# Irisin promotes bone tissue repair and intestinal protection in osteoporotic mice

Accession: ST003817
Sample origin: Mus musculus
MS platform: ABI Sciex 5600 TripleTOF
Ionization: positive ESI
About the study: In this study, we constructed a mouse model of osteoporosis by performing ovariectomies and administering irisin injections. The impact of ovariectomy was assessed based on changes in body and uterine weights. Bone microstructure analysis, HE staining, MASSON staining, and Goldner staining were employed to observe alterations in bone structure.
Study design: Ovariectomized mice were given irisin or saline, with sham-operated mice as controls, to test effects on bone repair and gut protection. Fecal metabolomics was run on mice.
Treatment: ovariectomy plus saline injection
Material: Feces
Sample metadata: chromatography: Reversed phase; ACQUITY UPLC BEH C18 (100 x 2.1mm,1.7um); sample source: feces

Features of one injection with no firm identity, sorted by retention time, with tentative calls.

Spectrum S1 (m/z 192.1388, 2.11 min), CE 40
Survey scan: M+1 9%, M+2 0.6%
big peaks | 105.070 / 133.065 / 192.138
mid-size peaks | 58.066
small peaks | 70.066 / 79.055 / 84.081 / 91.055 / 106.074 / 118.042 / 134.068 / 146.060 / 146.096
Tentatively (4-acetylphenyl)methyl-trimethylazanium, CC(=O)c1ccc(C[N+](C)(C)C)cc1 or a related isomer (C12H18NO, [M]+). (p = 0.52).
Possible structures for C12H18NO [M]+ (probability): 0.43 (4-acetylphenyl)methyl-trimethylazanium, CC(=O)c1ccc(C[N+](C)(C)C)cc1 | 0.57 something else
Peak formulas, by exact mass: 58.066: C3H8N+ | 105.070: C8H9+ | 133.065: C9H9O+ | 192.138: precursor

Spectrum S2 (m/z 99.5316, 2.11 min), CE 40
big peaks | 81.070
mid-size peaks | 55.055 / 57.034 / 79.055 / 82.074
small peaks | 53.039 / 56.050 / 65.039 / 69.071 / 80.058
No annotation. The spectrum may be mixed.

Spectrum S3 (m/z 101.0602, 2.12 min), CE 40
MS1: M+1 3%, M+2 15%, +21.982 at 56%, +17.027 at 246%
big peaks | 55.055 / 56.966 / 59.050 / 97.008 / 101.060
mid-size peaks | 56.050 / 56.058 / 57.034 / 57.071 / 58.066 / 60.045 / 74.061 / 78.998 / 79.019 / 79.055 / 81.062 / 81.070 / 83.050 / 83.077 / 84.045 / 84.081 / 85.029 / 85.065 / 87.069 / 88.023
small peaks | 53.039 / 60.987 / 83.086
Ion C5H9O2+, likely [M+H]+ of C5H8O2; structure open.

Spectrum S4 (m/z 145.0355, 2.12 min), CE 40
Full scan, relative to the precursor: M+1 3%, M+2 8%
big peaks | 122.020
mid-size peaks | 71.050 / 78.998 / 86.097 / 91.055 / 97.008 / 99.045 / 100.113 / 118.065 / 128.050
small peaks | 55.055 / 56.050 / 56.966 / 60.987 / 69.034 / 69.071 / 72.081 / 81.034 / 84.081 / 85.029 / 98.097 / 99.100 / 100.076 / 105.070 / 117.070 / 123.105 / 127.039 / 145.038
Low-mass fragments fit 99.045 C5H7O2+.

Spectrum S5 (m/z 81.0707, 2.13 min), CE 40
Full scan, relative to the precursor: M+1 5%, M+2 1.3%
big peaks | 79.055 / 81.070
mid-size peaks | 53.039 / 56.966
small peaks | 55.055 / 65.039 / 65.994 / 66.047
Losses from the precursor: C2H4 to 53.039. Low-mass fragments fit 79.055 C6H7+, 65.039 C5H5+, 53.039 C4H5+.

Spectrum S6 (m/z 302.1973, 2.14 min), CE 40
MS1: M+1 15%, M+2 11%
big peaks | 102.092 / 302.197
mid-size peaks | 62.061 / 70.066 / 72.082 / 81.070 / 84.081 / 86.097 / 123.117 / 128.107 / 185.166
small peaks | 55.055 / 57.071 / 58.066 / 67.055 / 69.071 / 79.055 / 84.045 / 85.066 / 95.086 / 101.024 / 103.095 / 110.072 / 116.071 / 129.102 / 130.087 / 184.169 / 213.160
Best ion formula, uncertain: C15H28NO5+. (p = 0.74).
Possible structures for C15H27NO5 [M+H]+ (probability): 0.18 CC1(C)CC(OC(=O)CCC(=O)O)CC(C)(C)N1CCO | 0.05 CCON1C(C)(C)CC(OC(=O)CCC(=O)O)CC1(C)C | 0.77 something else
Peak formulas, by exact mass: 62.061: C2H8NO+ | 70.066: C4H8N+ | 72.082: C4H10N+ | 81.070: C6H9+ | 84.081: C5H10N+ | 86.097: C5H12N+ | 102.092: C5H12NO+ | 123.117: C9H15+ | 128.107: C7H14NO+ | 302.197: precursor

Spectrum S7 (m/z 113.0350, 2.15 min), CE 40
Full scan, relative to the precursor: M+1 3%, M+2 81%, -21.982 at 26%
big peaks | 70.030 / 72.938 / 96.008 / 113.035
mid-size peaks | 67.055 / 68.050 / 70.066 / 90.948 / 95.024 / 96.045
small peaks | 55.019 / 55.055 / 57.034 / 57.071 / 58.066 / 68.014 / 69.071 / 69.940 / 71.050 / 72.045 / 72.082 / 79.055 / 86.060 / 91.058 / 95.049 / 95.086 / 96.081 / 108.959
Tentatively Uracil, O=c1cc[nH]c(=O)[nH]1 (C4H4N2O2, [M+H]+). (p = 0.61).
Possible structures for C4H4N2O2 [M+H]+ (probability): 0.61 Uracil, O=c1cc[nH]c(=O)[nH]1 | 0.39 something else
Peak formulas, by exact mass: 70.030: C3H4NO+ | 95.024: C4H3N2O+ | 96.008: C4H2NO2+ | 113.035: precursor

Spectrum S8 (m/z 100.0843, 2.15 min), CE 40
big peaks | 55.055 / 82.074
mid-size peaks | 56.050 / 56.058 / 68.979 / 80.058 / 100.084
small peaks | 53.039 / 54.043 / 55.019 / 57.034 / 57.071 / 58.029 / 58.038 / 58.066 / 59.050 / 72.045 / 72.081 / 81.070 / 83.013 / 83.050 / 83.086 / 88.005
Best ion formula, uncertain: C6H11O+. What was isolated is the M+1 isotope of that ion. The spectrum may be mixed.

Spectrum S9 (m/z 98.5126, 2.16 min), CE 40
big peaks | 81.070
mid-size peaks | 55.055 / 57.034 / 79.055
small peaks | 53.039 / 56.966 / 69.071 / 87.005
Unknown. The spectrum may be mixed.

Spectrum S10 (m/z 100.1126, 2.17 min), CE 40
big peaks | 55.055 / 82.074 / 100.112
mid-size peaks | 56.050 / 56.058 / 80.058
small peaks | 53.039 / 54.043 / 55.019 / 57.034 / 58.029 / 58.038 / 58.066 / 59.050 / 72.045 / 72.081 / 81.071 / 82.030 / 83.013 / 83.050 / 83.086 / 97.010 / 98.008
The ion is C6H14N+. A better scan would help confirm this. The spectrum may be mixed.

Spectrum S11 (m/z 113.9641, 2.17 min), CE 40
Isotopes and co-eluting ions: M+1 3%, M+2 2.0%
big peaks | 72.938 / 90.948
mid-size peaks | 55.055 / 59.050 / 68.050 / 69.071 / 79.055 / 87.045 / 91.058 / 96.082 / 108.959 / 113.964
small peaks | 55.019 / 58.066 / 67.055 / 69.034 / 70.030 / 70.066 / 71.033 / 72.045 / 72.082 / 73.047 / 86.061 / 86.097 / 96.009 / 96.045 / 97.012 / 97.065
Reads as iron adduct ion (FeC2H4NO+). (p = 0.97)

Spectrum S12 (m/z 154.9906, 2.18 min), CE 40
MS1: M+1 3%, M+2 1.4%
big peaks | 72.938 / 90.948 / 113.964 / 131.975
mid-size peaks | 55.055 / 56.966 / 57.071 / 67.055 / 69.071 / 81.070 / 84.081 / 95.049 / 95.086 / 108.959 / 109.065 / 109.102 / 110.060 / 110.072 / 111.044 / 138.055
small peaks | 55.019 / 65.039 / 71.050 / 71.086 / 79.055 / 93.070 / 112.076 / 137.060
Reads as iron adduct ion (FeC4H7N2O+). (p = 0.94)

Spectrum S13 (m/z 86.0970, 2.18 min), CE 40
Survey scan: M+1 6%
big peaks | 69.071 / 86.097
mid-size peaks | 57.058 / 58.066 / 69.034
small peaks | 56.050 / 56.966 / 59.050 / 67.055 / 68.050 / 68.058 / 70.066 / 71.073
Ion C5H12N+, likely [M+H]+ of C5H11N; structure open. (p = 0.79).
Possible structures for C5H11N [M+H]+ (probability): 0.16 Piperidine, C1CCNCC1 | 0.04 pentan-2-imine, CCCC(C)=N | 0.03 2-Methylpyrrolidine, CC1CCCN1 | 0.77 something else
Peak formulas, by exact mass: 56.050: C3H6N+ | 58.066: C3H8N+ | 69.071: C5H9+ | 86.097: precursor

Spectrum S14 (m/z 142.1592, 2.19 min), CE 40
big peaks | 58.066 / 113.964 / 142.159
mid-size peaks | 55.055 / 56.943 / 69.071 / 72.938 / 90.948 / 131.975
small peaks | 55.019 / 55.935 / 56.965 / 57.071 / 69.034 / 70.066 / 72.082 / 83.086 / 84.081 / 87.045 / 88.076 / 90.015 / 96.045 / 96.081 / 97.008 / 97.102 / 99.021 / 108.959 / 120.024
The ion is C9H20N+. The spectrum may be mixed.

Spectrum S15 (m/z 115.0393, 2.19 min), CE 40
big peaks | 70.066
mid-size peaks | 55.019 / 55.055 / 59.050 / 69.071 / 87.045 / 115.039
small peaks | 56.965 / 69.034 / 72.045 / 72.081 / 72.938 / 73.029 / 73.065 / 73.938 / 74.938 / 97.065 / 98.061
Low-mass fragments fit 87.045 C4H7O2+, 59.050 C3H7O+, 55.055 C4H7+, 55.019 C3H3O+. The spectrum may be mixed.

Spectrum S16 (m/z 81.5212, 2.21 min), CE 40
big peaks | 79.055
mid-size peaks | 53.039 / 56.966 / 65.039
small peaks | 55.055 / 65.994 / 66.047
Unassigned. The spectrum may be mixed.

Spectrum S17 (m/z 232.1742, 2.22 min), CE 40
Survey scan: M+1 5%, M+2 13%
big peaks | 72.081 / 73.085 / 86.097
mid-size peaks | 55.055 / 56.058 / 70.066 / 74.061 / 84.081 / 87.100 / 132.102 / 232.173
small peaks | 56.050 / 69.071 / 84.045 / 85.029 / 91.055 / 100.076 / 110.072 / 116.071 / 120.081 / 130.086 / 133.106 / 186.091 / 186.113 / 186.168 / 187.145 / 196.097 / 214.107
Tentatively ValylIsoleucine, CCC(C)C(NC(=O)C(N)C(C)C)C(=O)O or a related isomer (C11H22N2O3, [M+H]+). Class: Carboxylic acids and derivatives. What was isolated is the M+1 isotope of that ion. (p = 0.51)

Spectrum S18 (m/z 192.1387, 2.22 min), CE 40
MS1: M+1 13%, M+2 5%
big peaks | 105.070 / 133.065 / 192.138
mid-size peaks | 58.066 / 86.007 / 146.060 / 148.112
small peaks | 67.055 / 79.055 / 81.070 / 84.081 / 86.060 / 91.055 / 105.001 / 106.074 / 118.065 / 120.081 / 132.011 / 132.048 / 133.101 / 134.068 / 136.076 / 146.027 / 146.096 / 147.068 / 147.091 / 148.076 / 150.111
Tentatively (4-acetylphenyl)methyl-trimethylazanium, CC(=O)c1ccc(C[N+](C)(C)C)cc1 or a related isomer (C12H18NO, [M]+). (p = 0.52).
Possible structures for C12H18NO [M]+ (probability): 0.42 (4-acetylphenyl)methyl-trimethylazanium, CC(=O)c1ccc(C[N+](C)(C)C)cc1 | 0.58 something else
Peak formulas, by exact mass: 58.066: C3H8N+ | 84.081: C5H10N+ | 105.070: C8H9+ | 133.065: C9H9O+ | 148.076: C9H10NO+ | 148.112: C10H14N+ | 192.138: precursor

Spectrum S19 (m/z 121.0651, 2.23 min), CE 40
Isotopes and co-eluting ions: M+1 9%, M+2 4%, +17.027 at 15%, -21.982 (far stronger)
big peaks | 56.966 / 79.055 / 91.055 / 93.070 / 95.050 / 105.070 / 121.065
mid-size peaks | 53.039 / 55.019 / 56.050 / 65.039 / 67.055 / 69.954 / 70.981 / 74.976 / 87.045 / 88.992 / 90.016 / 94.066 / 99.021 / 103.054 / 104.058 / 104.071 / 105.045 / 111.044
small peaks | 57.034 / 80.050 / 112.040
Best ion formula, uncertain: C8H9O+. (p = 0.73).
Peak formulas, by exact mass: 53.039: C4H5+ | 55.019: C3H3O+ | 57.034: C3H5O+ | 65.039: C5H5+ | 67.055: C5H7+ | 79.055: C6H7+ | 91.055: C7H7+ | 93.070: C7H9+ | 95.050: C6H7O+ | 103.054: C8H7+ | 121.065: precursor
